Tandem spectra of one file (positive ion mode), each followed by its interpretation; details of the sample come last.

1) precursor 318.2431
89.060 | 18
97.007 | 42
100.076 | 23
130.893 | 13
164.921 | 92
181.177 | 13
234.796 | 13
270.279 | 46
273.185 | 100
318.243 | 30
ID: Best ion formula, uncertain: C20H32NO2+. A better scan would help confirm this. The spectrum may be mixed. Observed at 2.0 min. CE 27.5.

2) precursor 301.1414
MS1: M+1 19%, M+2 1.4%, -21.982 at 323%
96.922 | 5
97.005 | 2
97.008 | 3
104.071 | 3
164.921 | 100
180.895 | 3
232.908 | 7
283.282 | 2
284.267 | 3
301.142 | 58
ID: Composition C16H22NaO4+; not identified further. Another ion of the same compound would help confirm this. Some main peaks are unassigned, so the spectrum may be mixed. Observed at 2.0 min. CE 27.5.

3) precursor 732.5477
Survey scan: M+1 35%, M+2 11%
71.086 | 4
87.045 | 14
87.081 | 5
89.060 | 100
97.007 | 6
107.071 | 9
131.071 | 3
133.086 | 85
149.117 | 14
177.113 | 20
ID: Tentatively CCCCCCCCCCCCOCCOCCOCCOCCOCCOCCOCCOCCOCCOCCOCCOCCO or a related isomer (C36H74O13, [M+NH4]+). Observed at 2.0 min. CE 27.5.
Ranked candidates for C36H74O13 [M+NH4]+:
  CCCCCCCCCCCCOCCOCCOCCOCCOCCOCCOCCOCCOCCOCCOCCOCCO, p=50%
  other, p=50%
Assigned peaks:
  71.086: C5H11+
  87.045: C4H7O2+
  87.081: C5H11O+
  89.060: C4H9O2+
  107.071: C4H11O3+
  133.086: C6H13O3+
  149.117: C7H17O3+
  177.113: C8H17O4+

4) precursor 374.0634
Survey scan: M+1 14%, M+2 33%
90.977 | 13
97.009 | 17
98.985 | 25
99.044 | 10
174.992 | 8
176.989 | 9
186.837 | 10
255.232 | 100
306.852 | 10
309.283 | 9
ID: Reads as inorganic or metal-containing ion. A better scan would help confirm this. Observed at 2.0 min. CE 27.5.

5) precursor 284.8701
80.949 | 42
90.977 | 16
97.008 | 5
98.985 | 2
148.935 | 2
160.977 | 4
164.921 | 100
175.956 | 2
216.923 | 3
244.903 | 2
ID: Reads as inorganic or metal-containing ion. The spectrum may be mixed. Observed at 2.0 min. CE 27.5.

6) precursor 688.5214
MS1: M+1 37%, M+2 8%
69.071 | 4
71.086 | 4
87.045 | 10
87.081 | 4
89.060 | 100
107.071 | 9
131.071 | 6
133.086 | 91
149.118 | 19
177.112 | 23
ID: Ion C34H74NO12+, likely [M+NH4]+ of C34H70O12; structure open. Observed at 2.0 min. CE 27.5.
Ranked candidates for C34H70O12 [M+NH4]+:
  CCCCCCCCCCCCOCCOCCOCCOCCOCCOCCOCCOCCOCCOCCOCCO, p=36%
  CCCCCCCCCCC(C)OCCOCCOCCOCCOCCOCCOCCOCCOCCOCCOCCO (in silico), p=4%
  other, p=60%
Assigned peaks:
  69.071: C5H9+
  71.086: C5H11+
  87.045: C4H7O2+
  87.081: C5H11O+
  89.060: C4H9O2+
  107.071: C4H11O3+
  131.071: C6H11O3+
  133.086: C6H13O3+
  149.118: C7H17O3+
  177.112: C8H17O4+

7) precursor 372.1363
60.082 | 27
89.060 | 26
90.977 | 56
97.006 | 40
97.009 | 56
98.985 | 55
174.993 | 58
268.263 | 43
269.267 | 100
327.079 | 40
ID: Precursor loses C2H7N to 327.079. Small ions: 89.060 C4H9O2+. Possible markers: 89.060 (polyethylene glycol unit). The spectrum may be mixed. Observed at 2.0 min. CE 27.5.

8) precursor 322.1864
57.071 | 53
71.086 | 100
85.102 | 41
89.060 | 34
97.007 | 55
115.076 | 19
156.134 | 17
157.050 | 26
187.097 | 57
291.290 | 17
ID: Best ion formula, uncertain: C14H28NO7+. This spectrum alone may not be enough to confirm it. The spectrum may be mixed. Observed at 2.0 min. CE 27.5.
Assigned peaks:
  57.071: C4H9+
  71.086: C5H11+
  85.102: C6H13+
  89.060: C4H9O2+
  115.076: C6H11O2+
  157.050: C7H9O4+
  187.097: C9H15O4+

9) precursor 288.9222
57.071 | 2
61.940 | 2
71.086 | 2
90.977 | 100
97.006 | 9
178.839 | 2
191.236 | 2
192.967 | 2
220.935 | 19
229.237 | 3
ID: Reads as inorganic or metal-containing ion. A better scan would help confirm this. Observed at 2.0 min. CE 27.5.

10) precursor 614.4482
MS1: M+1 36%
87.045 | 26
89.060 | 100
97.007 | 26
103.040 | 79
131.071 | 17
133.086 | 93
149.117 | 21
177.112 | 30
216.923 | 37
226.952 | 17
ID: Ion C30H64NO11+, likely [M+NH4]+ of C30H60O11; structure open. Class: Carboxylic acids and derivatives. Observed at 2.0 min. CE 27.5.
Ranked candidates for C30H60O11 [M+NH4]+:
  CCCCCCCCCCCCOCCOCCOCCOCCOCCOCCOCCOCCOCC(=O)O, p=24%
  CCCCCCCCOCCOCCOCCOCCOCCOCCOCCOCCOCC(=O)OC(C)(C)C, p=19%
  other, p=57%
Assigned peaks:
  87.045: C4H7O2+
  89.060: C4H9O2+
  103.040: C4H7O3+
  131.071: C6H11O3+
  133.086: C6H13O3+
  149.117: C7H17O3+
  177.112: C8H17O4+

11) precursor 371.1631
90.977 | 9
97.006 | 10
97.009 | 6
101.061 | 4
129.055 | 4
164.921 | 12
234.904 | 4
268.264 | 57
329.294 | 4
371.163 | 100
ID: Small ions: 129.055 C6H9O3+. The spectrum may be mixed. Observed at 2.1 min. CE 27.5.

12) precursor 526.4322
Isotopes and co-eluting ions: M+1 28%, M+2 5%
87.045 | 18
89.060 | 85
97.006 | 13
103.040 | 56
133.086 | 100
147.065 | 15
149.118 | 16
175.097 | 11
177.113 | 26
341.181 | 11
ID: Tentatively CCCCCCCCCCCCCOCCOCCOCCOCCOCCOCCOCCO or a related isomer (C27H56O8, [M+NH4]+). Class: Organooxygen compounds. Observed at 2.1 min. CE 27.5.
Ranked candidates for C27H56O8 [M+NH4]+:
  CCCCCCCCCCCCCOCCOCCOCCOCCOCCOCCOCCO, p=52%
  other, p=48%
Assigned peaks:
  87.045: C4H7O2+
  103.040: C4H7O3+
  147.065: C6H11O4+
  149.118: C7H17O3+
  175.097: C8H15O4+

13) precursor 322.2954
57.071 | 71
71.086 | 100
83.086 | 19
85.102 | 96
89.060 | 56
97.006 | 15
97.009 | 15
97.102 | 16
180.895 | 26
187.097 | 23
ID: Ion C17H40NO4+, likely [M+NH4]+ of C17H36O4; structure open. The spectrum may be mixed. Observed at 2.1 min. CE 27.5.
Ranked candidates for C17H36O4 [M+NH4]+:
  2-[2-(2-undecoxyethoxy)ethoxy]ethanol, CCCCCCCCCCCOCCOCCOCCO, p=24%
  2-[2-[2-(4-methyldecoxy)ethoxy]ethoxy]ethanol, CCCCCCC(C)CCCOCCOCCOCCO, p=9%
  2-[2-[2-(8-methyldecoxy)ethoxy]ethoxy]ethanol, CCC(C)CCCCCCCOCCOCCOCCO, p=5%
  2-[2-[2-(3-methyldecoxy)ethoxy]ethoxy]ethanol, CCCCCCCC(C)CCOCCOCCOCCO, p=4%
  other, p=58%
Assigned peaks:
  57.071: C4H9+
  71.086: C5H11+
  83.086: C6H11+
  85.102: C6H13+
  97.102: C7H13+

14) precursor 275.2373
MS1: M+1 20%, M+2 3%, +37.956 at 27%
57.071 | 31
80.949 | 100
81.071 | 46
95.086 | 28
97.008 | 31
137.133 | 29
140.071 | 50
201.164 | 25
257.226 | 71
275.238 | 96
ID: Composition C19H31O+; not identified further. Observed at 2.1 min. CE 27.5.
Assigned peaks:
  57.071: C4H9+
  81.071: C6H9+
  95.086: C7H11+
  137.133: C10H17+
  201.164: C15H21+
  257.226: C19H29+
  275.238: C19H31O+ (precursor)

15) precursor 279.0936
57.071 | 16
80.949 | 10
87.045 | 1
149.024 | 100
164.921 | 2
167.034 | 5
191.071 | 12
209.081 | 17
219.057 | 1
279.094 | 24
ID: Best ion formula, uncertain: C18H16OP+. This spectrum alone may not be enough to confirm it. Some main peaks are unassigned, so the spectrum may be mixed. The spectrum may be mixed. Observed at 2.1 min. CE 27.5.

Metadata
Organism or sample type: Homo sapiens
Mass spectrometer: Thermo Q Exactive Orbitrap
Treatment: adipogenic differentiation cocktail
Time: day 0
Extract: ACN phase
Material: Adipocyte spheroids
Method: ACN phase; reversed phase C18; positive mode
Strain: TERT-hWA
Project: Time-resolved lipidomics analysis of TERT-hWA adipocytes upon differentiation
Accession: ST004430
